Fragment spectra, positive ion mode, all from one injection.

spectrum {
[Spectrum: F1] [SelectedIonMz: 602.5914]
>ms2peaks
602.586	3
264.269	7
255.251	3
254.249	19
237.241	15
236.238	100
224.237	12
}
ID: Tentatively the lipid Cer 40:2;O2 (C40H77NO3, [M+H-H2O]+). Confidence 0.60. tR 1832 s.
Peak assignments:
  m/z 602.586 C40H76NO2+ precursor
  m/z 264.269 C18H34N+
  m/z 254.249 C16H32NO+
  m/z 236.238 C16H30N+
  m/z 224.237 C15H30N+

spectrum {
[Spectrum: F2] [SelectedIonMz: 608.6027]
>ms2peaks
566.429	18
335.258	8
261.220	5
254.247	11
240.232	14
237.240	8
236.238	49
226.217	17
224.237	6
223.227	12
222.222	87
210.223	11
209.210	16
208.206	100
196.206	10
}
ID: Likely the lipid Cer 39:1;O2 (C39H77NO3, [M+H]+). Confidence 0.73. tR 1869 s.
Peak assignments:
  m/z 261.220 C18H29O+
  m/z 254.247 C16H32NO+
  m/z 240.232 C15H30NO+
  m/z 236.238 C16H30N+
  m/z 226.217 C14H28NO+
  m/z 224.237 C15H30N+
  m/z 222.222 C15H28N+
  m/z 210.223 C14H28N+
  m/z 208.206 C14H26N+
  m/z 196.206 C13H26N+

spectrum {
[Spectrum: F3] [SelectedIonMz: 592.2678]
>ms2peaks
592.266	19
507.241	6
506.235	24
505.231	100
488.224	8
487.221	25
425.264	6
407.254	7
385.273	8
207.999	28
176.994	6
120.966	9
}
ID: Tentatively the lipid LPS 22:6 (C28H44NO9P, [M+Na]+). Confidence 0.64. tR 1882 s.
Peak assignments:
  m/z 592.266 C28H44NNaO9P+ precursor
  m/z 505.231 C25H39NaO7P+ (loss of C3H5NO2)
  m/z 487.221 C25H37NaO6P+
  m/z 207.999 C3H8NNaO6P+

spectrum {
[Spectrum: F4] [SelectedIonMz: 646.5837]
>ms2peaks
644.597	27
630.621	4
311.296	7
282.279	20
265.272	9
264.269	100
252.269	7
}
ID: Candidate ion formulas, none certain: C41H76NO4+ 0.37. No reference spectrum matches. tR 1907 s.

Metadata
Source given for the study: freshwater phytoplankton environmental sample
Mass spectrometer: impact
Extract: 75% methanol in water
Setting: eutrophic fishpond
Method: C18 reversed-phase, ESI positive, Bruker Impact HD QTOF
Material: plankton net biomass from pond surface water
Study: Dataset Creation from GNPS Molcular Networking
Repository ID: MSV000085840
